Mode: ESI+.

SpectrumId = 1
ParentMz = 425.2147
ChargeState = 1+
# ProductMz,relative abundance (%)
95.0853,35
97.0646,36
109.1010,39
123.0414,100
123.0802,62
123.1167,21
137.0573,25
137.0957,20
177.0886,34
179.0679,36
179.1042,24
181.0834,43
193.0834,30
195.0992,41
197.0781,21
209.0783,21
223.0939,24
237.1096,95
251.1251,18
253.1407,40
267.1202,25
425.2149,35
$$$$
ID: Tentative composition C20H34NaO8+. Confidence 0.62. It comes off at 16.8 min. CE 35.
Peaks: 425.2149 C20H34NaO8+ precursor | 267.1202 C12H20NaO5+ | 253.1407 C12H22NaO4+ | 251.1251 C12H20NaO4+ | 237.1096 C11H18NaO4+ | 223.0939 C10H16NaO4+ | 209.0783 C9H14NaO4+ | 197.0781 C8H14NaO4+ | 195.0992 C9H16NaO3+ | 193.0834 C9H14NaO3+ | 181.0834 C8H14NaO3+ | 179.1042 C9H16NaO2+ | 179.0679 C8H12NaO3+ | 177.0886 C9H14NaO2+ | 137.0957 C9H13O+ | 137.0573 C6H10NaO2+ | 123.1167 C9H15+ | 123.0802 C8H11O+ | 123.0414 C5H8NaO2+ | 109.1010 C8H13+ | 97.0646 C6H9O+ | 95.0853 C7H11+

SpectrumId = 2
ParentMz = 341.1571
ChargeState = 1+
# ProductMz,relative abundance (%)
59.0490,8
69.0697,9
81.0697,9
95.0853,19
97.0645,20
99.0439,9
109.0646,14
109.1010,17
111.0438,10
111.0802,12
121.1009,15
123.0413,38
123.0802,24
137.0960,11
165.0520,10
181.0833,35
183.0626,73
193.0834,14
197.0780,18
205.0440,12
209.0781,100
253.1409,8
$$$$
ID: Likely formula C15H26O7 ([M+Na]+, ion C15H26NaO7+). Confidence 0.77. It comes off at 16.8 min. CE 35.
Peaks: 253.1409 C12H22NaO4+ | 209.0781 C9H14NaO4+ | 197.0780 C8H14NaO4+ | 193.0834 C9H14NaO3+ | 183.0626 C7H12NaO4+ | 181.0833 C8H14NaO3+ | 165.0520 C7H10NaO3+ | 137.0960 C9H13O+ | 123.0802 C8H11O+ | 123.0413 C5H8NaO2+ | 121.1009 C9H13+ | 111.0802 C7H11O+ | 111.0438 C6H7O2+ | 109.1010 C8H13+ | 109.0646 C7H9O+ | 99.0439 C5H7O2+ | 97.0645 C6H9O+ | 95.0853 C7H11+ | 81.0697 C6H9+ | 69.0697 C5H9+ | 59.0490 C3H7O+

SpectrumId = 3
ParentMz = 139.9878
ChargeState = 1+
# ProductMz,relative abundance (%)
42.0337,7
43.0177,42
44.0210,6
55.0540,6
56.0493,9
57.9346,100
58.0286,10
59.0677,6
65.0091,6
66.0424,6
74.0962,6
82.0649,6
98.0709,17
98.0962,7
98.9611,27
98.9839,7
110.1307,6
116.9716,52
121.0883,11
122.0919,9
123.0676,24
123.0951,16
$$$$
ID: Likely inorganic or metal-containing ion. This scan alone may not settle the call. Confidence 0.78. It comes off at 16.8 min. CE 35.

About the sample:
Organism or sample type: Homo sapiens
Instrument: Thermo Orbitrap Fusion Lumos Tribrid
Health: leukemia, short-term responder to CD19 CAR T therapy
Method: reversed-phase positive mode
Material: CAR-T cells
Treatment: rapamycin (mTOR inhibitor)
Sample: outcome: Short term responders
Title: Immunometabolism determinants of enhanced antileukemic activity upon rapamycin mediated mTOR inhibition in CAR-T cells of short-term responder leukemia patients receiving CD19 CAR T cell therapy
